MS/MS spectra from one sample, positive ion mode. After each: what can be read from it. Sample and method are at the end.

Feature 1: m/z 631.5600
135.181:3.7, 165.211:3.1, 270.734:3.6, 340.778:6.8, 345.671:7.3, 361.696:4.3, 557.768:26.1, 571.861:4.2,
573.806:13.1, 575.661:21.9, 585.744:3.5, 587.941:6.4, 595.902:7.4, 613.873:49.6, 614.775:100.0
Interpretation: Composition C41H75O4+; not identified further. A better scan would help confirm this. RT = 53.8 min

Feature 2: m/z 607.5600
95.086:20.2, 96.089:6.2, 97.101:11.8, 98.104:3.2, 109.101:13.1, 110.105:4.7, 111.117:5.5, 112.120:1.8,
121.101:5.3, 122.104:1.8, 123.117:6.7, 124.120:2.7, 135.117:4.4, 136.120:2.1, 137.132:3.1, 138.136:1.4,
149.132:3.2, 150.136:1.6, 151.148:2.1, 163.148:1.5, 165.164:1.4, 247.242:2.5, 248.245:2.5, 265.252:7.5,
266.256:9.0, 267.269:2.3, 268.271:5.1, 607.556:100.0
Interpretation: Fragments with one fitting formula: 165.164 C12H21+, 163.148 C12H19+, 151.148 C11H19+, 149.132 C11H17+, 137.132 C10H17+, 135.117 C10H15+, 123.117 C9H15+, 121.101 C9H13+, 111.117 C8H15+, 109.101 C8H13+, 97.101 C7H13+, 95.086 C7H11+. No confident formula. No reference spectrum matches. RT = 53.6 min

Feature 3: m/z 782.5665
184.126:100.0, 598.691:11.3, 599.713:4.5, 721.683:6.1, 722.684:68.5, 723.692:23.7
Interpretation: Tentative composition C44H81NO8P+. A better scan would help confirm this. Some main peaks are unassigned, so the spectrum may be mixed. RT = 53.7 min

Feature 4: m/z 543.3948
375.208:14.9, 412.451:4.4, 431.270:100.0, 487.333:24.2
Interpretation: Mass differences fit C4H8 to 487.333. Formula candidates: C34H56O3P+ (score 0.85, explains 90%); C36H51N2O2+ (score 0.13, explains 90%). Top candidate: [M+H]+ of C34H55O3P. If C34H56O3P+: fragment formulas: 487.333 C30H48O3P+, 431.270 C26H40O3P+, 375.208 C22H32O3P+. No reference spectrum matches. RT = 53.6 min

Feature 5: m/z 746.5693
184.123:100.0 C14H16+•, 184.842:13.7, 408.405:4.9, 605.717:4.7, 728.836:5.2
Interpretation: Tentative composition C41H81NO8P+. A better scan would help confirm this. Estimated probability 0.72. RT = 53.8 min.
Chance of each structure for C41H80NO8P [M+H]+: 0.08 CCCCCCCCCCCCCCCCCC(=O)NCCOP(=O)(O)OCC(COC=CCCCCCCCCCCC(C)C)OC(=O)CC; 0.04 CCCCCCCCCCCCCCC=COCC(COP(=O)(O)OCCNC(=O)CCCCCCCCCCCCCCCCC)OC(C)=O; 0.03 CCCCCCC=CCCCCCCCCCC(=O)OCC(O)COP(=O)(O)OCCNC(=O)CCCCCCCCCCCCCCCCC; 0.03 LPE-N (FA)36:1|LPE-N (FA 18:0)18:1, CCCCCCCCC=CCCCCCCCC(=O)OCC(O)COP(=O)(O)OCCNC(=O)CCCCCCCCCCCCCCCCC; 0.03 CCCCCCCCCCCC=CCCCCC(=O)OCC(O)COP(=O)(O)OCCNC(=O)CCCCCCCCCCCCCCCCC; 0.79 something else

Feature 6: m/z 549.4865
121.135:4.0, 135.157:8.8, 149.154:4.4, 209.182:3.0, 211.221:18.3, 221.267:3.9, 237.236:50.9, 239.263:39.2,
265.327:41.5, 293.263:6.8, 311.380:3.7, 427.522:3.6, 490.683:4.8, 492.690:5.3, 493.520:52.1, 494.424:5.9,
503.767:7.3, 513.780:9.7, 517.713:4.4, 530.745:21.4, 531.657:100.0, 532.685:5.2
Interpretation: Composition C35H65O4+; not identified further. A better scan would help confirm this. RT = 53.6 min

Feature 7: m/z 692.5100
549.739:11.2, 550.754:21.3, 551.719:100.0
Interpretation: Tentative composition C40H70NO8+. A better scan would help confirm this. Some main peaks are unassigned, so the spectrum may be mixed. RT = 53.8 min

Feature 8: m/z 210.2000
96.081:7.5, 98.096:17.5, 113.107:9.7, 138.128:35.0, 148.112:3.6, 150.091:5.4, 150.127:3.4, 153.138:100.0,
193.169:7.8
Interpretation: No confident formula. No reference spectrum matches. RT = 53.9 min

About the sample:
Species: Homo sapiens
Instrument: LTQ Orbitrap Velos
Sample: treatment: icMERS-CoV infection; material: primary human airway epithelial cells; time: 36 h; method: lipidomics LC-MS/MS positive mode, HSS T3 column, LTQ Orbitrap Velos
Project: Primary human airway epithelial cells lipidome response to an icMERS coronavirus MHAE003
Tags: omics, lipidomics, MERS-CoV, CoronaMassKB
